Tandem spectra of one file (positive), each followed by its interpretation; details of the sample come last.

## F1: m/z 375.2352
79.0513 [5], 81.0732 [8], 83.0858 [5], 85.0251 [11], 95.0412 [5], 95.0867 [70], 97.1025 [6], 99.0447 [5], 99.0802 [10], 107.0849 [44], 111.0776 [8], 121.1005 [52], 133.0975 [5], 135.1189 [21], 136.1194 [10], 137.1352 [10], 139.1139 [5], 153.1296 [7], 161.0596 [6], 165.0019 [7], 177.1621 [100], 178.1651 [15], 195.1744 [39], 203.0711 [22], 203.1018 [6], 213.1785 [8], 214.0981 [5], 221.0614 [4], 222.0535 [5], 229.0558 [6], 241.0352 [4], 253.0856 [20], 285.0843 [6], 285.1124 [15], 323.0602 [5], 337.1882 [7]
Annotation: Ion C19H35O7+, likely [M+H]+ of C19H34O7; structure open. Estimated probability 0.81. RT = 2.2 min.
Fragment ions: 83.0858 = C6H11+ | 95.0867 = C7H11+ | 97.1025 = C7H13+ | 99.0447 = C5H7O2+ | 99.0802 = C6H11O+ | 107.0849 = C8H11+ | 121.1005 = C9H13+ | 161.0596 = C10H9O2+ | 165.0019 = C4H5O7+ | 177.1621 = C13H21+ | 195.1744 = C13H23O+ | 203.0711 = C12H11O3+
Structure candidates for C19H34O7 [M+H]+, most likely first: CC1=C(CCC(C)OC2OC(CO)C(O)C(O)C2O)C(C)(C)CC(O)C1, p=0.41 | Tsangane L 3-glucoside, CC1=C(CCC(C)O)C(C)(C)CC(OC2OC(CO)C(O)C(O)C2O)C1, p=0.07 | CC(CCC1C(C)CC(=O)CC1(C)C)OC1OC(CO)C(O)C(O)C1O, p=0.05 | CC1=C(CCC(C)OC2OC(CO)C(O)C(O)C2O)C(C)(C)C(O)CC1, p=0.04 | not listed, p=0.43

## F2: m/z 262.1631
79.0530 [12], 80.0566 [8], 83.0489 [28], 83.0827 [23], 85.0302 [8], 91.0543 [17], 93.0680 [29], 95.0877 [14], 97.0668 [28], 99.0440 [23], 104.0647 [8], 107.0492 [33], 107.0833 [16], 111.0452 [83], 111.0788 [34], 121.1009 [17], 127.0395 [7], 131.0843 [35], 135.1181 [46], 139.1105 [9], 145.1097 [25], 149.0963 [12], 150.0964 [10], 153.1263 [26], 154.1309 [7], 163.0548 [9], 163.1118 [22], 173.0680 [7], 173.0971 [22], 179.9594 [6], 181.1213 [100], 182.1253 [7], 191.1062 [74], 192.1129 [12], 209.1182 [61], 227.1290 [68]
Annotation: Best ion formula, uncertain: C12H24NO5+. A better scan would help confirm this. Estimated probability 0.70. RT = 2.5 min.
Fragment ions: 79.0530 = C6H7+ | 83.0489 = C5H7O+ | 85.0302 = C4H5O2+ | 91.0543 = C7H7+ | 99.0440 = C5H7O2+ | 107.0492 = C7H7O+ | 111.0452 = C6H7O2+ | 111.0788 = C7H11O+ | 121.1009 = C9H13+ | 127.0395 = C6H7O3+ | 131.0843 = C10H11+ | 135.1181 = C10H15+ | 139.1105 = C9H15O+ | 149.0963 = C10H13O+ | 153.1263 = C10H17O+ | 163.1118 = C11H15O+ loss of CH9NO4 | 173.0971 = C12H13O+ loss of H11NO4 | 181.1213 = C11H17O2+ loss of CH7NO3 | 191.1062 = C12H15O2+ loss of H9NO3 | 209.1182 = C12H17O3+ loss of 2 H2O + NH3 | 227.1290 = C12H19O4+ loss of H2O + NH3

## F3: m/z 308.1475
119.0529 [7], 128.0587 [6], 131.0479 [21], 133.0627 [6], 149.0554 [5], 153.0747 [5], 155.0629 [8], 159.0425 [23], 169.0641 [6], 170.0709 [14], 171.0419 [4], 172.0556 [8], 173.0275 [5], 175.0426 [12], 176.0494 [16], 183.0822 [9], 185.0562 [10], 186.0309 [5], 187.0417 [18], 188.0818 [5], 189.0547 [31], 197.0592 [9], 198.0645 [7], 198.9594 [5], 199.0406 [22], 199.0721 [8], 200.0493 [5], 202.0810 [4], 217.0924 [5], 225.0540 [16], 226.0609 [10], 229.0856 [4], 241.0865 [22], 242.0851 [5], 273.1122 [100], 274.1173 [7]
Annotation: Best ion formula, uncertain: C16H22NO5+. Estimated probability 0.57. RT = 2.7 min.
Fragment ions: 131.0479 = C9H7O+ | 153.0747 = C5H13O5+ | 159.0425 = C10H7O2+ | 169.0641 = C12H9O+ | 183.0822 = C13H11O+ | 189.0547 = C11H9O3+ | 197.0592 = C13H9O2+ | 229.0856 = C14H13O3+ loss of C2H9NO2 | 241.0865 = C15H13O3+ loss of CH9NO2 | 273.1122 = C16H17O4+ loss of H2O + NH3

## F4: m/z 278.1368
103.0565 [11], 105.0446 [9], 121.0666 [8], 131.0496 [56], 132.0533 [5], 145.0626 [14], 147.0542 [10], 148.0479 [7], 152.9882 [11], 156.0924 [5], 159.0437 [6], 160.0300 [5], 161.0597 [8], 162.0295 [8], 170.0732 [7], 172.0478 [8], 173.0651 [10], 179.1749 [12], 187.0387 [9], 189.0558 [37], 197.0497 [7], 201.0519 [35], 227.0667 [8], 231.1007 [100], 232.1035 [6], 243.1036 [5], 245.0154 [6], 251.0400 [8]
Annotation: Ion C15H20NO4+, likely [M+H]+ of C15H19NO4; structure open. Estimated probability 0.75. RT = 2.7 min.
Fragment ions: 121.0666 = C8H9O+ | 131.0496 = C9H7O+ | 159.0437 = C10H7O2+ | 161.0597 = C10H9O2+ | 189.0558 = C11H9O3+ loss of C4H11NO | 231.1007 = C14H15O3+ loss of CH5NO | 243.1036 = C15H15O3+ loss of H2O + NH3

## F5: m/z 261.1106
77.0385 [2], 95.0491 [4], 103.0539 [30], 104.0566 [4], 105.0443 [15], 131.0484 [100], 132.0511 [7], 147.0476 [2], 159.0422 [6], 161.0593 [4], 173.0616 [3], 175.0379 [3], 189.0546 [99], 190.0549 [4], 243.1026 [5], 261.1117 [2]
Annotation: [M+H]+ of C15H16O4; a weak lead is Isomeranzin, COc1ccc2ccc(=O)oc2c1CC(=O)C(C)C or something close to it. Likely class: Coumarins and derivatives. Estimated probability 0.55. RT = 2.8 min.
Fragment ions: 95.0491 = C6H7O+ | 103.0539 = C8H7+ | 131.0484 = C9H7O+ | 159.0422 = C10H7O2+ | 189.0546 = C11H9O3+ loss of C4H8O | 243.1026 = C15H15O3+ loss of H2O | 261.1117 = C15H17O4+ precursor
Structure candidates, most likely first: Meranzin, COc1ccc2ccc(=O)oc2c1CC(O)C(C)(C)O as [M+H-H2O]+, p=0.13 | Isomeranzin, COc1ccc2ccc(=O)oc2c1CC(=O)C(C)C as [M+H]+, p=0.09 | Meranzin, COc1ccc2ccc(=O)oc2c1CC1OC1(C)C as [M+H]+, p=0.08 | not listed, p=0.70

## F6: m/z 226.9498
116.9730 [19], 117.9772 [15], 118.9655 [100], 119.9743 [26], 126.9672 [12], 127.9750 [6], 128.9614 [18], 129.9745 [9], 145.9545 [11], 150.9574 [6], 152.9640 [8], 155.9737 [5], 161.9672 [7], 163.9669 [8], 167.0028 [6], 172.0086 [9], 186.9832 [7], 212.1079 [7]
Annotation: Reads as inorganic or metal-containing ion. A better scan would help confirm this. Estimated probability 0.54. RT = 7.8 min

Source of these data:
MS platform: Maxis II HD Bruker q-TOF
Study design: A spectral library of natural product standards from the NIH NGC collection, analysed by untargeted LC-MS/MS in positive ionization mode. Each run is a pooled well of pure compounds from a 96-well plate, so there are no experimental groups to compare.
Sample: run type: standard; material: 4-oxododecanedioic acid
Data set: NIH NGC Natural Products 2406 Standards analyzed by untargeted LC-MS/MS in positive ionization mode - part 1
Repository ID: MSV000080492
